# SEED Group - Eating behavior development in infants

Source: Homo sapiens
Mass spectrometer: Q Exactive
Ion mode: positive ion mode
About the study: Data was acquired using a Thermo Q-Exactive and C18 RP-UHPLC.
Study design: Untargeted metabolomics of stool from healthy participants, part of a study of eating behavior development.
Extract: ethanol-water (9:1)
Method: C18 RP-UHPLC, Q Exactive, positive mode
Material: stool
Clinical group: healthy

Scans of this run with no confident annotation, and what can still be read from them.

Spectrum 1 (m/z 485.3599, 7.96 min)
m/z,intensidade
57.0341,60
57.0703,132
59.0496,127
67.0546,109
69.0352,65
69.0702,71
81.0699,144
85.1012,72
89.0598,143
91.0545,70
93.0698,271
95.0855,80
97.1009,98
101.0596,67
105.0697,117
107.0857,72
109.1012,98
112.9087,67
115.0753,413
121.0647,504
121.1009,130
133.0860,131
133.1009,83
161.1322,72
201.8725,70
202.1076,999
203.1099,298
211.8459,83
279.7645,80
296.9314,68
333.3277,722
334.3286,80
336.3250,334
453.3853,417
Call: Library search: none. No formula scored well. Low-mass fragments fit 161.1322 C12H17+, 133.1009 C10H13+, 133.0860 C6H13O3+, 121.1009 C9H13+, 109.1012 C8H13+, 107.0857 C8H11+, 105.0697 C8H9+, 97.1009 C7H13+, 95.0855 C7H11+, 93.0698 C7H9+, 91.0545 C7H7+, 89.0598 C4H9O2+, 85.1012 C6H13+, 81.0699 C6H9+, 69.0702 C5H9+, 67.0546 C5H7+, 59.0496 C3H7O+, 57.0703 C4H9+, 57.0341 C3H5O+.

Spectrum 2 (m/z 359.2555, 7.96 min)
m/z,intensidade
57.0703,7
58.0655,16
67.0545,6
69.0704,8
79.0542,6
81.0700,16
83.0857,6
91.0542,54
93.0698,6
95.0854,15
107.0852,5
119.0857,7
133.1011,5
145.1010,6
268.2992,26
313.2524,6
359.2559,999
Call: Ion formula probably C21H36NaO3+. (p = 0.63).
Annotated peaks: 359.2559: C21H36NaO3+ precursor | 145.1010: C11H13+ | 133.1011: C10H13+ | 119.0857: C9H11+ | 107.0852: C8H11+ | 95.0854: C7H11+ | 93.0698: C7H9+ | 91.0542: C7H7+ | 83.0857: C6H11+ | 81.0700: C6H9+ | 79.0542: C6H7+ | 69.0704: C5H9+ | 67.0545: C5H7+ | 57.0703: C4H9+

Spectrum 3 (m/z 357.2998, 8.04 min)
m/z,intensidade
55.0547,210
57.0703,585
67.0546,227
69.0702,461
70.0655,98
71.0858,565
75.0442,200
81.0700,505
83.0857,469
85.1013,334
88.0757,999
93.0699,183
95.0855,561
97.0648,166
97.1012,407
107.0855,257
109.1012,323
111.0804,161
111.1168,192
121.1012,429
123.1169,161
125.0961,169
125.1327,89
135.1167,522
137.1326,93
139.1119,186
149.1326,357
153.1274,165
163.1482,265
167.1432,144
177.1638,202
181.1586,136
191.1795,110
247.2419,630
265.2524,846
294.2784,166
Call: C21H41O4+; most likely C21H40O4 as [M+H]+. No structure assigned. Likely class: Fatty Acyls. (p = 0.87).
Annotated peaks: 265.2524: C18H33O+ (loss of C3H8O3) | 247.2419: C18H31+ | 191.1795: C14H23+ | 181.1586: C12H21O+ | 177.1638: C13H21+ | 167.1432: C11H19O+ | 163.1482: C12H19+ | 153.1274: C10H17O+ | 149.1326: C11H17+ | 139.1119: C9H15O+ | 137.1326: C10H17+ | 135.1167: C10H15+ | 125.1327: C9H17+ | 125.0961: C8H13O+ | 123.1169: C9H15+ | 121.1012: C9H13+ | 111.1168: C8H15+ | 111.0804: C7H11O+ | 109.1012: C8H13+ | 107.0855: C8H11+ | 97.1012: C7H13+ | 97.0648: C6H9O+ | 95.0855: C7H11+ | 93.0699: C7H9+ | 85.1013: C6H13+ | 83.0857: C6H11+ | 81.0700: C6H9+ | 75.0442: C3H7O2+ | 71.0858: C5H11+ | 69.0702: C5H9+ | 67.0546: C5H7+ | 57.0703: C4H9+ | 55.0547: C4H7+
